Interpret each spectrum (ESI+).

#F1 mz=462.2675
strong (>30%): 126.022 [C2H8NO3S+] 209.133 [C16H17+] 319.242 [C24H31+] 337.253 [C24H33O+] 462.267 [precursor]
medium (5-30%): 159.117 [C12H15+] 185.132 [C14H17+] 199.148 [C15H19+] 208.064 [C7H14NO4S+] 211.148 [C16H19+] 213.164 [C16H21+] 227.143 [C16H19O+] 227.179 [C17H23+] 241.195 [C18H25+]
-> Ion formula probably C26H40NO4S+. Possibly formed in the source. Elutes at 359 s.

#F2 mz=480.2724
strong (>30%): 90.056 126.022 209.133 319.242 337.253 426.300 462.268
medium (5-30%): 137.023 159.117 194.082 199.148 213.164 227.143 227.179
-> By mass alone: 159.117 C12H15+, 90.056 C3H8NO2+. No confident formula. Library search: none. Elutes at 360 s.

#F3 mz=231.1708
strong (>30%): 86.097 [C5H12N+] 135.117 [C10H15+ (CH8N2O3 lost)] 153.127 [C10H17O+ (CH6N2O2 lost)]
medium (5-30%): 81.071 [C6H9+] 86.061 [C4H8NO+] 93.070 [C7H9+] 95.086 [C7H11+] 97.065 [C6H9O+] 107.086 [C8H11+] 121.101 [C9H13+] 132.102 [C6H14NO2+ (C5H9NO lost)] 145.101 163.112 199.107
-> Tentatively H-Ile-Val-OH, CCC(C)C(N)C(=O)NC(C(=O)O)C(C)C or a related isomer (C11H22N2O3, [M+H]+). Class: Carboxylic acids and derivatives. A better scan would help confirm this. Elutes at 361 s.
Candidates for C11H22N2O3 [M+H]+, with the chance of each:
  H-Ile-Val-OH, CCC(C)C(N)C(=O)NC(C(=O)O)C(C)C (0.42)
  Leucylvaline, CC(C)CC(N)C(=O)NC(C(=O)O)C(C)C (0.05)
  something else (0.53)

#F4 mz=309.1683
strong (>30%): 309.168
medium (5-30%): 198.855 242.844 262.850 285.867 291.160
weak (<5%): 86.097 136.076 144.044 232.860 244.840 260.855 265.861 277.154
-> Ion formula probably C15H26NaO5+. The call may need more than this one scan. Elutes at 364 s.

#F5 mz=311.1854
strong (>30%): 209.117 [C12H17O3+] 237.112 [C13H17O4+ (C4H10O lost)]
medium (5-30%): 153.055 [C8H9O3+] 255.123 [C13H19O5+ (C4H8 lost)] 293.175 [C17H25O4+ (H2O lost)] 311.185 [precursor]
weak (<5%): 111.044 181.049 [C9H9O4+] 181.122 191.107 [C12H15O2+]
-> Likely formula C17H26O5 ([M+H]+, ion C17H27O5+). Elutes at 365 s.

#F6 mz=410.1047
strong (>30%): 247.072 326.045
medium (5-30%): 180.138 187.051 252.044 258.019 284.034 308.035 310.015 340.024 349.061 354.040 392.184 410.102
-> Likely iron adduct ion: FeC18H26O7+. Elutes at 366 s.

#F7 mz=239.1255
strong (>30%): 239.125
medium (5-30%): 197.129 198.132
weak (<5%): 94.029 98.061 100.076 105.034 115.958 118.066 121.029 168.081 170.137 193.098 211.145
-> Ion formula C11H20NaO4+; adduct and structure open. Another ion of the same compound would help confirm this. Elutes at 367 s.

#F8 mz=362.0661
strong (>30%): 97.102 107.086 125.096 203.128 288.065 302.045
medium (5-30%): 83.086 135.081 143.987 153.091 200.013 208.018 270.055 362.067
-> Likely iron adduct ion: FeC13H22O8+. Elutes at 367 s.

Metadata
Species: Alteromonas
Mass spectrometer: Q Exactive
Sample: medium: iron-supplemented medium; extract: PPL SPE, acidified to pH 2; method: native ESI with post-column iron addition; genotype: wild type
Data set: Altermonas Iron Limiting Media Metabolomic Profling
